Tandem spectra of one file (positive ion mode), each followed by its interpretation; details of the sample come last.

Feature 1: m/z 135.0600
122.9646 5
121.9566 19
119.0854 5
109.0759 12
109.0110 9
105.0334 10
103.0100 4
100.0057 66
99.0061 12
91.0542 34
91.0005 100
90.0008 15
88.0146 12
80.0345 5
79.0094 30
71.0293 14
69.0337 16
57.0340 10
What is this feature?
By mass alone: 57.0340 C3H5O+. RT = 7.2 min

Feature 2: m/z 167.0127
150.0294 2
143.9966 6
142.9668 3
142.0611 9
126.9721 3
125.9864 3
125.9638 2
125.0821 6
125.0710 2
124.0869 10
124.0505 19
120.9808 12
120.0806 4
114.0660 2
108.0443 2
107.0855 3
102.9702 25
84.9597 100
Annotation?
Likely calcium adduct ion: CaC5H7N2O2+. This scan alone may not settle the call. Confidence 0.84. RT = 7.2 min

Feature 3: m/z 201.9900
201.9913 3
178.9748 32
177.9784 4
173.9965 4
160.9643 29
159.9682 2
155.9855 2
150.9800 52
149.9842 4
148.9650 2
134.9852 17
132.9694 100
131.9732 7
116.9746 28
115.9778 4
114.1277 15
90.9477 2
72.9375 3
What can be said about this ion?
Reads as inorganic or metal-containing ion. Confidence 0.80. RT = 7.3 min

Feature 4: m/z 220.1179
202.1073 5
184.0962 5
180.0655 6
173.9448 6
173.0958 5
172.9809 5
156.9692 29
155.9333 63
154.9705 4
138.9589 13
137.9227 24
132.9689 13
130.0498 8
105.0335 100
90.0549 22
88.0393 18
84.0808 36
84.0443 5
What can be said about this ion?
Tentatively pantothenic acid, CC(C)(CO)C(O)C(=O)NCCC(=O)O (C9H17NO5, [M+H]+). Class: Carboxylic acids and derivatives. Confidence 0.62. RT = 7.3 min.
Possible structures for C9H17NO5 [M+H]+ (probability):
  62% pantothenic acid, CC(C)(CO)C(O)C(=O)NCCC(=O)O
  38% something else
Annotated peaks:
  84.0443: C4H6NO+ (C5H12O4 lost)
  84.0808: C5H10N+ (C4H8O5 lost)
  88.0393: C3H6NO2+ (C6H12O3 lost)
  90.0549: C3H8NO2+ (C6H10O3 lost)
  105.0335: C7H5O+ (C2H13NO4 lost)
  130.0498: C5H8NO3+ (C4H10O2 lost)
  184.0962: C9H14NO3+ (2 H2O lost)
  202.1073: C9H16NO4+ (H2O lost)

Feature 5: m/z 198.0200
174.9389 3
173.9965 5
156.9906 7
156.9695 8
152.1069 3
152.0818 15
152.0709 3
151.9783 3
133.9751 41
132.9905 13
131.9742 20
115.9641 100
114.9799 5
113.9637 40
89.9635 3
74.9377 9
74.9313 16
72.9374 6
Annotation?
Reads as inorganic or metal-containing ion. Confidence 0.80. RT = 7.3 min

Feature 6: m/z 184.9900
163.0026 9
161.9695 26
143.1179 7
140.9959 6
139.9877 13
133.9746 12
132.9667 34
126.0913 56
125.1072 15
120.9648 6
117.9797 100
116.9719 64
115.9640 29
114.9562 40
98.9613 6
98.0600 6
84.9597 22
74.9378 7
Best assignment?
Reads as inorganic or metal-containing ion. Confidence 0.80. RT = 7.3 min

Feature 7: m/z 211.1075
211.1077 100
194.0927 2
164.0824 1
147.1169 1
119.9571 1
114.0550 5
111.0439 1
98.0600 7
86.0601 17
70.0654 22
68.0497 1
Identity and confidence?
Tentatively Cyclic-Pro-hyp, O=C1C2CC(O)CN2C(=O)C2CCCN12 or a related isomer (C10H14N2O3, [M+H]+). Class: Carboxylic acids and derivatives. Confidence 0.61. RT = 7.3 min.
Possible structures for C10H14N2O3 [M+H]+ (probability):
  61% Cyclic-Pro-hyp, O=C1C2CC(O)CN2C(=O)C2CCCN12
  39% something else
Annotated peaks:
  68.0497: C4H6N+ (C6H9NO3 lost)
  70.0654: C4H8N+ (C6H7NO3 lost)
  86.0601: C4H8NO+ (C6H7NO2 lost)
  98.0600: C5H8NO+ (C5H7NO2 lost)
  114.0550: C5H8NO2+ (C5H7NO lost)
  211.1077: C10H15N2O3+ precursor

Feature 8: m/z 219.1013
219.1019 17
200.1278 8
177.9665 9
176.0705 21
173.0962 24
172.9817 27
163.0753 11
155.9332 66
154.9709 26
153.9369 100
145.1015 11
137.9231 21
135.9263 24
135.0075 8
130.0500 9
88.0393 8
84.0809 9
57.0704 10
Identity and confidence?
Composition C13H15O3+; not identified further. This scan alone may not settle the call. Some main peaks are unassigned, so the spectrum may be mixed. RT = 7.3 min

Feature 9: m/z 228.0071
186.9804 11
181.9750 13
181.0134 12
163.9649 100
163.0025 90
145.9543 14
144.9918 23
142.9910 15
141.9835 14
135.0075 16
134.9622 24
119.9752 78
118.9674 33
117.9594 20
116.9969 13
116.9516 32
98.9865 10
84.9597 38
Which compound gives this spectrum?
Reads as inorganic or metal-containing ion. Confidence 0.80. RT = 7.4 min

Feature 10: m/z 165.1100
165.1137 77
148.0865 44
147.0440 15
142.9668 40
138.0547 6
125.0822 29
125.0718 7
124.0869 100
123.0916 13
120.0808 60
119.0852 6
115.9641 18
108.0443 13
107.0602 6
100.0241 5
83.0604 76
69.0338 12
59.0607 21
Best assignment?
Possibly a dimer of the ion at 83.0604. By mass alone: 83.0604 C4H7N2+, 59.0607 C2H7N2+. RT = 7.4 min

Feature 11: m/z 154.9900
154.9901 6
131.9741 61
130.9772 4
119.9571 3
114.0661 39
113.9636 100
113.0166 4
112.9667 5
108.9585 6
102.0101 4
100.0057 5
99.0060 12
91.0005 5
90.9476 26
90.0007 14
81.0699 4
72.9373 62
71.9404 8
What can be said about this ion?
Reads as inorganic or metal-containing ion. Confidence 0.80. RT = 7.4 min

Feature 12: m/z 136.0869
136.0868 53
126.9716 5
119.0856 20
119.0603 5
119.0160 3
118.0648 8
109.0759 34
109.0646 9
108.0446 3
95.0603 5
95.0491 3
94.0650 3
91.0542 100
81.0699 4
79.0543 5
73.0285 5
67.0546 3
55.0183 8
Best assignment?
Composition C7H10N3+; not identified further. RT = 7.4 min

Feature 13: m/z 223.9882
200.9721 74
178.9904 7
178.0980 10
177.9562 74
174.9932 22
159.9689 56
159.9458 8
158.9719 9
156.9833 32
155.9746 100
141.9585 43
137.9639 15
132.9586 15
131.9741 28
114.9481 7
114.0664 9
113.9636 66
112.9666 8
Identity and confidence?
Reads as inorganic or metal-containing ion. Confidence 0.80. RT = 7.4 min

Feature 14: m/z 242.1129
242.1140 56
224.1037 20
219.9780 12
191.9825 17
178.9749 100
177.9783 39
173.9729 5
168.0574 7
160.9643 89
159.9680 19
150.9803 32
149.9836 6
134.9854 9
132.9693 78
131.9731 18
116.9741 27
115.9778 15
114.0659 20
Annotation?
Reads as inorganic or metal-containing ion. Confidence 0.80. RT = 7.4 min

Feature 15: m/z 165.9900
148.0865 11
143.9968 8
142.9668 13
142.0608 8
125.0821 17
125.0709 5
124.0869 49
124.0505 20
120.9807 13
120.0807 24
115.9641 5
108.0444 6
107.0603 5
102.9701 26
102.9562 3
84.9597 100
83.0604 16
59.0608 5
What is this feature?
No annotation. RT = 7.4 min

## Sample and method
Organism: Homo sapiens
MS platform: Q Exactive
Study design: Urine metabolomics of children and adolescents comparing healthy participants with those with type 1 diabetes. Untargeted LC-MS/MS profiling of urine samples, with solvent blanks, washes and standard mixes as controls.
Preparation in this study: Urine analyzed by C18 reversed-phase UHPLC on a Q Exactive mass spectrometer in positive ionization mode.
This injection: method: C18 RP-UHPLC positive mode, Q Exactive; material: urine; clinical group: type 1 diabetes
Data set: SEED Grants - - Urine
Keywords: GNPS, Urine, SEED Grants, Metabolomics
Accession: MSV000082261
